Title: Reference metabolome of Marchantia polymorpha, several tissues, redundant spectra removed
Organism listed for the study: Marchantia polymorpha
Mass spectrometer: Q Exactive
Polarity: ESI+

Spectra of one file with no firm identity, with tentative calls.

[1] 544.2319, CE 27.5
strong (>30%): 76.0222 [C2H6NS+] 179.0482 237.1486 [C14H21O3+] 162.0223 [C5H8NO3S+]
medium (5-30%): 84.0448 [C4H6NO+] 144.0114 [C5H6NO2S+] 116.0167 [C4H6NOS+] 397.1754 [C19H27NO8+•] 308.0919 [C10H18N3O6S+] 239.2206 107.0856 [C8H11+] 131.9004 243.9225 70.0656 [C4H8N+] 58.9957 [C2H3S+]
Assignment: C24H38N3O9S+; most likely C24H37N3O9S as [M+H]+. No structure assigned. Class: Carboxylic acids and derivatives.

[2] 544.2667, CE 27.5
strong (>30%): 359.2579 [C23H35O3+] 91.0547 [C7H7+] 67.0549 [C5H7+] 93.0703 [C7H9+] 79.0548 [C6H7+] 95.0860 [C7H11+] 81.0704 [C6H9+] 105.0704 [C8H9+] 119.0856 [C9H11+]
medium (5-30%): 117.0701 [C9H9+] 131.0856 [C10H11+] 107.0860 [C8H11+] 57.0341 [C3H5O+] 88.0398 [C3H6NO2+] 98.9847 [H4O4P+] 95.0495 [C6H7O+] 121.1014 [C9H13+] 129.0548 [C6H9O3+] 55.0549 [C4H7+] 133.1014 [C10H13+] 145.1015 [C11H13+] 69.0706 [C5H9+] 159.1170 [C12H15+] 201.1636 [C15H21+] 129.0693 [C10H9+] 135.1169 [C10H15+] 173.1321 [C13H17+] 245.8587
Assignment: Probably LPS 20:5, C26H42NO9P, as [M+H]+.

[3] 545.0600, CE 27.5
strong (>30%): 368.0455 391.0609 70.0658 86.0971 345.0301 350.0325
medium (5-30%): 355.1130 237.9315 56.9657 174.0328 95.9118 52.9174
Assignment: Low-mass fragments fit 86.0971 C5H12N+, 70.0658 C4H8N+. Often a marker: 86.0971 (leucine or isoleucine immonium), 70.0658 (proline immonium); isomers are possible.

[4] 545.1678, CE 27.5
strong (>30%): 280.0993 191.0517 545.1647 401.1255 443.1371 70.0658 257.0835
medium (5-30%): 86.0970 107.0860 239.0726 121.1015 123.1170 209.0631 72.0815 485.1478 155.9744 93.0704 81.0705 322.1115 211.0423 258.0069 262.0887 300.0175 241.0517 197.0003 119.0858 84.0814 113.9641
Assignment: Losses from the precursor: C2H4O2 to 485.1478. Low-mass fragments fit 123.1170 C9H15+, 121.1015 C9H13+, 119.0858 C9H11+, 107.0860 C8H11+, 93.0704 C7H9+, 86.0970 C5H12N+, 84.0814 C5H10N+, 81.0705 C6H9+, 72.0815 C4H10N+, 70.0658 C4H8N+. Often a marker: 86.0970 (leucine or isoleucine immonium), 70.0658 (proline immonium); isomers are possible.

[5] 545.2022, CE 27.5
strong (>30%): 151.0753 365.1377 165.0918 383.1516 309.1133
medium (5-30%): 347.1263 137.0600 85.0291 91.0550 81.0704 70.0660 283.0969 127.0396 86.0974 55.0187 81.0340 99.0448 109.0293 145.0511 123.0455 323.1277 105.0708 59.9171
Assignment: Losses from the precursor: C6H10O5 to 383.1516. Low-mass fragments fit 165.0918 C10H13O2+, 145.0511 C7H5N4+, 127.0396 C6H7O3+, 99.0448 C5H7O2+, 85.0291 C4H5O2+, 81.0704 C6H9+, 81.0340 C5H5O+.

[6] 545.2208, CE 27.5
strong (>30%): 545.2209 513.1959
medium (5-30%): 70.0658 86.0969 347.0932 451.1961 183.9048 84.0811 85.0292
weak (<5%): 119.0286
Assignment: Losses from the precursor: CH4O to 513.1959. Low-mass fragments fit 86.0969 C5H12N+, 84.0811 C5H10N+, 70.0658 C4H8N+. Often a marker: 86.0969 (leucine or isoleucine immonium), 70.0658 (proline immonium); isomers are possible.

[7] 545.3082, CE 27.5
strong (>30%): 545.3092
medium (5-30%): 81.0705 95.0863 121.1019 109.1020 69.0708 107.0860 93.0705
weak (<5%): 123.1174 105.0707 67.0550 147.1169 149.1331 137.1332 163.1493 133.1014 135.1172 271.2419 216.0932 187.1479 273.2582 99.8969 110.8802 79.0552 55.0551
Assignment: Low-mass fragments fit 149.1331 C11H17+, 147.1169 C11H15+, 137.1332 C10H17+, 135.1172 C10H15+, 133.1014 C10H13+, 123.1174 C9H15+, 121.1019 C9H13+, 109.1020 C8H13+, 107.0860 C8H11+, 105.0707 C8H9+, 95.0863 C7H11+, 93.0705 C7H9+, 81.0705 C6H9+. Candidate ion formulas, none certain: C29H46NaO8+ 0.27.

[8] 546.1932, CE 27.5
strong (>30%): 147.0440 [C9H7O2+]
medium (5-30%): 119.0493 [C8H7O+] 295.1105 [C20H13N3+•] 416.1302 149.0744 [C5H13N2OS+] 218.0812 [C12H12NO3+] 91.0547 [C7H7+]
weak (<5%): 261.1264 528.1855 132.0477 102.0375
Assignment: C23H36N3O8S2+; most likely C23H35N3O8S2 as [M+H]+. No structure assigned.
Structure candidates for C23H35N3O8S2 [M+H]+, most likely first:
- CC(C)(CO)C(O)C(=O)NCCC(=O)NCCSC(=O)CC(SCC(N)C(=O)O)c1ccc(O)cc1 (in silico): 0.13
- none of these: 0.87
